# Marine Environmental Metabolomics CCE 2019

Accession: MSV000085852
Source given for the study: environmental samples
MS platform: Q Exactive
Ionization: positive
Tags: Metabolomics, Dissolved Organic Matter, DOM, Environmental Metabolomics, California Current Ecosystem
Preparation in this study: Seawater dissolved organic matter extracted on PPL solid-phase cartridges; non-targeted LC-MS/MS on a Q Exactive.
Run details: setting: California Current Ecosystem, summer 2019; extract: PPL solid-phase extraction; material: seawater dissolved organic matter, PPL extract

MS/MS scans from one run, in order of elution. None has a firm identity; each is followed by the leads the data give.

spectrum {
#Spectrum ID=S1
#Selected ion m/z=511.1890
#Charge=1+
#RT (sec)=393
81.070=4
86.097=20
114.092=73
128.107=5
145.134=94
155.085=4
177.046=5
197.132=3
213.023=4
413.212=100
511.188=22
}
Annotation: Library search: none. Formula: undetermined. Fragments with one fitting formula: 145.134 C7H17N2O+, 128.107 C7H14NO+, 114.092 C6H12NO+, 86.097 C5H12N+.

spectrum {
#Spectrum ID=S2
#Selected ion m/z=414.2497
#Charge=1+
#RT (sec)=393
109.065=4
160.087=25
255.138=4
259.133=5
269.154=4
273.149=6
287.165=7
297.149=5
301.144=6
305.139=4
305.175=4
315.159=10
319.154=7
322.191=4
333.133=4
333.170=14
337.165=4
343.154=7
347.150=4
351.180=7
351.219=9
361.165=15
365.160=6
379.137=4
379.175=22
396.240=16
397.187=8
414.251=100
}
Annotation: Ion formula probably C21H36NO7+. A better scan would help confirm this.

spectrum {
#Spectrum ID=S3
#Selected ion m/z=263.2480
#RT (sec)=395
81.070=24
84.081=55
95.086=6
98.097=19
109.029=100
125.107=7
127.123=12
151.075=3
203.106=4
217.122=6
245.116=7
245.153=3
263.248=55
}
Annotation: Ion formula C17H31N2+; adduct and structure open. A better scan would help confirm this.
Peak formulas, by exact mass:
- 81.070: C6H9+
- 84.081: C5H10N+
- 95.086: C7H11+
- 98.097: C6H12N+
- 125.107: C7H13N2+
- 127.123: C7H15N2+
- 263.248: C17H31N2+ precursor

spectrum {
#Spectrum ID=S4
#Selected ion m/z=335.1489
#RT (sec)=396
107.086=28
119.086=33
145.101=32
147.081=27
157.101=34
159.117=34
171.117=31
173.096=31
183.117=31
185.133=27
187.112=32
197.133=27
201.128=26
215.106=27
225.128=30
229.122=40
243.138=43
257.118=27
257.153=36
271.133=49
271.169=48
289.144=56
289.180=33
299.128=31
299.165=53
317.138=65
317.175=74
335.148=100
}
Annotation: Ion formula C18H23O6+; adduct and structure open.
Peak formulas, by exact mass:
- 107.086: C8H11+
- 119.086: C9H11+
- 147.081: C10H11O+
- 159.117: C12H15+
- 171.117: C13H15+
- 183.117: C14H15+
- 185.133: C14H17+
- 187.112: C13H15O+
- 197.133: C15H17+
- 201.128: C14H17O+
- 215.106: C14H15O2+
- 225.128: C16H17O+
- 229.122: C15H17O2+
- 243.138: C16H19O2+ loss of C2H4O4
- 257.118: C16H17O3+ loss of C2H6O3
- 271.133: C17H19O3+ loss of CH2O2 + H2O
- 289.144: C17H21O4+ loss of CH2O2
- 299.128: C18H19O4+ loss of 2 H2O
- 335.148: C18H23O6+ precursor

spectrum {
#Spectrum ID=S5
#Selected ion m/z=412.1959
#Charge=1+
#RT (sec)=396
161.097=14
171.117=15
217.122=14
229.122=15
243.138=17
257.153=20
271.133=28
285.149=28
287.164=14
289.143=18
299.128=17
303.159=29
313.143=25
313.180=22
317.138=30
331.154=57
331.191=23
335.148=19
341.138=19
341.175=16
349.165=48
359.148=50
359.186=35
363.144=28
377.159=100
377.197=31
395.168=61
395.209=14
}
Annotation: Ion C20H30NO8+, likely [M+NH4]+ of C20H26O8; structure open.

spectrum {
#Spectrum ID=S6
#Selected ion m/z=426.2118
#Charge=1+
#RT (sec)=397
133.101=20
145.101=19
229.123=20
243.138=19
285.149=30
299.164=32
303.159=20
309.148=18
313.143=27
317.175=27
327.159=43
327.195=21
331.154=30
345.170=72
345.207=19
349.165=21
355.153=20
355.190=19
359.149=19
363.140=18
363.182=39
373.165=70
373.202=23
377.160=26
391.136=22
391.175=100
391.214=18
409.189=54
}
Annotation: Ion C21H32NO8+, likely [M+NH4]+ of C21H28O8; structure open.
Peak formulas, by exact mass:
- 229.123: C15H17O2+
- 243.138: C16H19O2+
- 285.149: C18H21O3+
- 299.164: C19H23O3+
- 303.159: C18H23O4+
- 309.148: C20H21O3+
- 313.143: C19H21O4+
- 317.175: C19H25O4+
- 331.154: C19H23O5+ loss of C2H9NO3
- 345.170: C20H25O5+ loss of CH7NO3
- 349.165: C19H25O6+ loss of C2H7NO2
- 363.182: C20H27O6+ loss of CH5NO2
- 373.165: C21H25O6+ loss of 2 H2O + NH3
- 377.160: C20H25O7+ loss of CH7NO

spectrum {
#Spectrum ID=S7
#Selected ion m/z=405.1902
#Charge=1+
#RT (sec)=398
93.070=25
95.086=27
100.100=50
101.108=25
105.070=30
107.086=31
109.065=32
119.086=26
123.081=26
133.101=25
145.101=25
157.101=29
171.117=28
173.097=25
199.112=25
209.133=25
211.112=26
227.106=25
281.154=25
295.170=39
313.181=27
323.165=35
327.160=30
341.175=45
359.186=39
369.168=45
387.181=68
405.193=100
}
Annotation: Ion C22H29O7+, likely [M+H]+ of C22H28O7; structure open.
Peak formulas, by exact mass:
- 93.070: C7H9+
- 95.086: C7H11+
- 105.070: C8H9+
- 107.086: C8H11+
- 109.065: C7H9O+
- 119.086: C9H11+
- 123.081: C8H11O+
- 171.117: C13H15+
- 199.112: C14H15O+
- 209.133: C16H17+
- 211.112: C15H15O+
- 281.154: C19H21O2+
- 295.170: C20H23O2+
- 313.181: C20H25O3+ loss of C2H4O4
- 323.165: C21H23O3+ loss of CH6O4
- 327.160: C20H23O4+ loss of C2H6O3
- 341.175: C21H25O4+ loss of CH2O2 + H2O
- 359.186: C21H27O5+ loss of CH2O2
- 387.181: C22H27O6+ loss of H2O
- 405.193: C22H29O7+ precursor

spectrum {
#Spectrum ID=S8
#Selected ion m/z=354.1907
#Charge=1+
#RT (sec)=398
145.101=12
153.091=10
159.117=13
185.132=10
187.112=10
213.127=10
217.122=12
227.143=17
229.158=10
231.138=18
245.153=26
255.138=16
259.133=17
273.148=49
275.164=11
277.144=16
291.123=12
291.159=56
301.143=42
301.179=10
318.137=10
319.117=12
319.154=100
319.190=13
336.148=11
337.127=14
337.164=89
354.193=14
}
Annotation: Ion C18H28NO6+, likely [M+NH4]+ of C18H24O6; structure open.

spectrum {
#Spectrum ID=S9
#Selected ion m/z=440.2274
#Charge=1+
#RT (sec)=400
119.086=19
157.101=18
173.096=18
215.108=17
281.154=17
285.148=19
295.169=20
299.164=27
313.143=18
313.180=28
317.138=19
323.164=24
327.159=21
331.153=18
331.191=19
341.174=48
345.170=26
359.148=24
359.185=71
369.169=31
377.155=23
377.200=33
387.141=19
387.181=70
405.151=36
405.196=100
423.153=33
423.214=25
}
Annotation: Ion C22H34NO8+, likely [M+NH4]+ of C22H30O8; structure open.
Peak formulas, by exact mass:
- 119.086: C9H11+
- 215.108: C14H15O2+
- 281.154: C19H21O2+
- 295.169: C20H23O2+
- 313.180: C20H25O3+
- 323.164: C21H23O3+
- 331.191: C20H27O4+
- 345.170: C20H25O5+ loss of C2H9NO3
- 359.185: C21H27O5+ loss of CH7NO3
- 387.181: C22H27O6+ loss of 2 H2O + NH3

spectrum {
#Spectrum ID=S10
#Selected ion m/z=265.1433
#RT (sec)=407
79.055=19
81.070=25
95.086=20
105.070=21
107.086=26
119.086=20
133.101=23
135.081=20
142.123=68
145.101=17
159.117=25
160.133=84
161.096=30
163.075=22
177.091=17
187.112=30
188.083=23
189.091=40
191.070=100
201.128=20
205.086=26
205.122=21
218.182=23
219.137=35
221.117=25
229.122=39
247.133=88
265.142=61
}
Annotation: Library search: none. Formula: undetermined. Losses from the precursor: H2O to 247.133, 2 H2O to 229.122, CH2O2 to 219.137, C2H4O2 to 205.122. Fragments with one fitting formula: 161.096 C11H13O+, 160.133 C8H18NO2+, 159.117 C12H15+, 142.123 C8H16NO+, 135.081 C9H11O+, 119.086 C9H11+, 107.086 C8H11+, 105.070 C8H9+, 95.086 C7H11+, 81.070 C6H9+, 79.055 C6H7+.

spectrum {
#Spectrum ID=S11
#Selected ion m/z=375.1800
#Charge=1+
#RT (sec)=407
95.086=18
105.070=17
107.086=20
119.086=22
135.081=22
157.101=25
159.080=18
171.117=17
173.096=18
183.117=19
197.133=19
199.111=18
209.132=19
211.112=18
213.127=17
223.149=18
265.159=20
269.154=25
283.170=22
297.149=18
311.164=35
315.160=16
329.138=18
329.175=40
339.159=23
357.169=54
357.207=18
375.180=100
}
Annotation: Ion formula C21H27O6+; adduct and structure open.
Peak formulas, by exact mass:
- 95.086: C7H11+
- 105.070: C8H9+
- 107.086: C8H11+
- 119.086: C9H11+
- 135.081: C9H11O+
- 159.080: C11H11O+
- 171.117: C13H15+
- 183.117: C14H15+
- 197.133: C15H17+
- 199.111: C14H15O+
- 211.112: C15H15O+
- 223.149: C17H19+
- 265.159: C19H21O+
- 269.154: C18H21O2+
- 283.170: C19H23O2+ loss of C2H4O4
- 297.149: C19H21O3+ loss of C2H6O3
- 311.164: C20H23O3+ loss of CH2O2 + H2O
- 315.160: C19H23O4+ loss of C2H4O2
- 329.138: C19H21O5+ loss of C2H6O
- 329.175: C20H25O4+ loss of CH2O2
- 339.159: C21H23O4+ loss of 2 H2O
- 375.180: C21H27O6+ precursor

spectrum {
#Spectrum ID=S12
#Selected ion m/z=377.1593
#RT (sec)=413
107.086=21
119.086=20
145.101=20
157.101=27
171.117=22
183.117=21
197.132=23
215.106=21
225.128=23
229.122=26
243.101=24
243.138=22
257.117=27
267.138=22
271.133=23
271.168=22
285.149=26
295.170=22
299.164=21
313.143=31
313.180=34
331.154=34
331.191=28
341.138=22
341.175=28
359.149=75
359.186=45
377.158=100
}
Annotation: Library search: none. Formula: undetermined. Losses from the precursor: CH2O2 to 331.154, CH2O2 + H2O to 313.143, C6H10O5 to 215.106. Fragments with one fitting formula: 119.086 C9H11+, 107.086 C8H11+.

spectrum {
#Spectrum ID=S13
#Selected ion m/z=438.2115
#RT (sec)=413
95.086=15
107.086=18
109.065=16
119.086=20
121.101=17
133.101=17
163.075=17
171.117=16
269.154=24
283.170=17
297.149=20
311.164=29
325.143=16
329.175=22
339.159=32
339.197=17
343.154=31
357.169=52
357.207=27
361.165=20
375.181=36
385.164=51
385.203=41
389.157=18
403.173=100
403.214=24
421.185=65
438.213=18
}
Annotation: Ion C22H32NO8+, likely [M+NH4]+ of C22H28O8; structure open.
Peak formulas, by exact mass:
- 95.086: C7H11+
- 107.086: C8H11+
- 109.065: C7H9O+
- 119.086: C9H11+
- 121.101: C9H13+
- 163.075: C10H11O2+
- 171.117: C13H15+
- 269.154: C18H21O2+
- 283.170: C19H23O2+
- 297.149: C19H21O3+
- 311.164: C20H23O3+
- 325.143: C20H21O4+
- 329.175: C20H25O4+
- 343.154: C20H23O5+ loss of C2H9NO3
- 361.165: C20H25O6+ loss of C2H7NO2
- 375.181: C21H27O6+ loss of CH5NO2
- 438.213: C22H32NO8+ precursor

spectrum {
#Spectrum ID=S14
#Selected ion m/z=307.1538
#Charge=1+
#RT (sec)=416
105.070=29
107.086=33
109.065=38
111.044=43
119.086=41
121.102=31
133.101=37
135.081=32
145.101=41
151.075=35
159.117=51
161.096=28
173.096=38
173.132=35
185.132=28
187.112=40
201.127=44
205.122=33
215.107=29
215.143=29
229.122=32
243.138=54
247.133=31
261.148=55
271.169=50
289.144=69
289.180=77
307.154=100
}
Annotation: Ion C17H23O5+, likely [M+H]+ of C17H22O5; structure open.
Peak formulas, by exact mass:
- 105.070: C8H9+
- 107.086: C8H11+
- 109.065: C7H9O+
- 111.044: C6H7O2+
- 119.086: C9H11+
- 121.102: C9H13+
- 135.081: C9H11O+
- 151.075: C9H11O2+
- 159.117: C12H15+
- 161.096: C11H13O+
- 173.132: C13H17+
- 185.132: C14H17+
- 187.112: C13H15O+
- 201.127: C14H17O+
- 205.122: C13H17O2+
- 215.107: C14H15O2+ loss of C3H8O3
- 215.143: C15H19O+ loss of C2H4O4
- 229.122: C15H17O2+ loss of C2H6O3
- 243.138: C16H19O2+ loss of CH2O2 + H2O
- 247.133: C15H19O3+ loss of C2H4O2
- 289.144: C17H21O4+ loss of H2O
- 307.154: C17H23O5+ precursor

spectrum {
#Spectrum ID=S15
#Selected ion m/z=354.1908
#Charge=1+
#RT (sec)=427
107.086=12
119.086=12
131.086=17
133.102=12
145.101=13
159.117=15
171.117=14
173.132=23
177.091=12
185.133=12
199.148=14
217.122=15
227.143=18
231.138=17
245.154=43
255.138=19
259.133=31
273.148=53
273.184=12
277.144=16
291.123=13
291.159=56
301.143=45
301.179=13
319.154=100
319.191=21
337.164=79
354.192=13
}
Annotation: Ion C18H28NO6+, likely [M+NH4]+ of C18H24O6; structure open.
Peak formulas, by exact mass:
- 107.086: C8H11+
- 119.086: C9H11+
- 131.086: C10H11+
- 159.117: C12H15+
- 171.117: C13H15+
- 173.132: C13H17+
- 177.091: C11H13O2+
- 185.133: C14H17+
- 199.148: C15H19+
- 227.143: C16H19O+
- 245.154: C16H21O2+
- 255.138: C17H19O2+ loss of CH9NO4
- 259.133: C16H19O3+ loss of C2H9NO3
- 273.148: C17H21O3+ loss of CH7NO3
- 277.144: C16H21O4+ loss of C2H7NO2
- 291.123: C16H19O5+ loss of C2H9NO
- 291.159: C17H23O4+ loss of CH5NO2
- 301.143: C18H21O4+ loss of 2 H2O + NH3
- 354.192: C18H28NO6+ precursor

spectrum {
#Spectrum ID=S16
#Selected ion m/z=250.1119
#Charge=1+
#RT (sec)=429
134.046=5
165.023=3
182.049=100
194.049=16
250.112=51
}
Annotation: Tentatively N-(3-methylbut-2-enyl)-2-methylsulfanyl-7H-purin-6-amine, CSc1nc(NCC=C(C)C)c2[nH]cnc2n1 (C11H15N5S, [M+H]+).
Peak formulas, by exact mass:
- 134.046: C5H4N5+
- 182.049: C6H8N5S+ loss of C5H8
- 194.049: C7H8N5S+ loss of C4H8
- 250.112: C11H16N5S+ precursor
Possible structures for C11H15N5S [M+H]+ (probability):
- N-(3-methylbut-2-enyl)-2-methylsulfanyl-7H-purin-6-amine, CSc1nc(NCC=C(C)C)c2[nH]cnc2n1 (0.61)
- other (0.39)

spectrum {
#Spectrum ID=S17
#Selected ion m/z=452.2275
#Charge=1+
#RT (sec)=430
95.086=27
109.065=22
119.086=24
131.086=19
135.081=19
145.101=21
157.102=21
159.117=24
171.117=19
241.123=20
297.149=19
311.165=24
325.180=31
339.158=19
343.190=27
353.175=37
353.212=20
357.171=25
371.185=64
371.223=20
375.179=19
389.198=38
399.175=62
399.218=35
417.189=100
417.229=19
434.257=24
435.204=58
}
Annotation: Ion C23H34NO8+, likely [M+NH4]+ of C23H30O8; structure open.
Peak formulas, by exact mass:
- 95.086: C7H11+
- 109.065: C7H9O+
- 119.086: C9H11+
- 131.086: C10H11+
- 135.081: C9H11O+
- 159.117: C12H15+
- 171.117: C13H15+
- 241.123: C16H17O2+
- 311.165: C20H23O3+
- 325.180: C21H25O3+
- 353.175: C22H25O4+ loss of CH9NO4
- 357.171: C21H25O5+ loss of C2H9NO3

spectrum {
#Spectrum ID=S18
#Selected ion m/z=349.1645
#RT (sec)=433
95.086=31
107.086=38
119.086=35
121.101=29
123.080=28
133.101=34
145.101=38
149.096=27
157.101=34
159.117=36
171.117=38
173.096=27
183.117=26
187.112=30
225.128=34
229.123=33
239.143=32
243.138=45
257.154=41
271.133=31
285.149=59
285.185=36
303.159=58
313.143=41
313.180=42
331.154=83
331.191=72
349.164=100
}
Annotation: Ion C19H25O6+, likely [M+H]+ of C19H24O6; structure open.
Peak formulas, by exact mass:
- 95.086: C7H11+
- 107.086: C8H11+
- 119.086: C9H11+
- 121.101: C9H13+
- 123.080: C8H11O+
- 149.096: C10H13O+
- 159.117: C12H15+
- 171.117: C13H15+
- 183.117: C14H15+
- 187.112: C13H15O+
- 225.128: C16H17O+
- 229.123: C15H17O2+
- 239.143: C17H19O+
- 243.138: C16H19O2+
- 257.154: C17H21O2+ loss of C2H4O4
- 271.133: C17H19O3+ loss of C2H6O3
- 285.149: C18H21O3+ loss of CH2O2 + H2O
- 303.159: C18H23O4+ loss of CH2O2
- 313.143: C19H21O4+ loss of 2 H2O
- 331.154: C19H23O5+ loss of H2O
- 349.164: C19H25O6+ precursor

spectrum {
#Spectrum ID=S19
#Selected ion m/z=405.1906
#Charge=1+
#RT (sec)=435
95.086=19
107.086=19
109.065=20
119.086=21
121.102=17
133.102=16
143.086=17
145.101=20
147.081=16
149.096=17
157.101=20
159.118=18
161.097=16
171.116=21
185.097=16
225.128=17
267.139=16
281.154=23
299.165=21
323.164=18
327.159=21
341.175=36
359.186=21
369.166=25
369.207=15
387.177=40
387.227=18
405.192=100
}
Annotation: Ion C22H29O7+, likely [M+H]+ of C22H28O7; structure open.
Peak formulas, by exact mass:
- 95.086: C7H11+
- 107.086: C8H11+
- 109.065: C7H9O+
- 119.086: C9H11+
- 121.102: C9H13+
- 143.086: C11H11+
- 147.081: C10H11O+
- 149.096: C10H13O+
- 159.118: C12H15+
- 161.097: C11H13O+
- 171.116: C13H15+
- 185.097: C13H13O+
- 225.128: C16H17O+
- 267.139: C18H19O2+
- 281.154: C19H21O2+
- 299.165: C19H23O3+
- 323.164: C21H23O3+ loss of CH6O4
- 327.159: C20H23O4+ loss of C2H6O3
- 341.175: C21H25O4+ loss of CH2O2 + H2O
- 359.186: C21H27O5+ loss of CH2O2
- 405.192: C22H29O7+ precursor
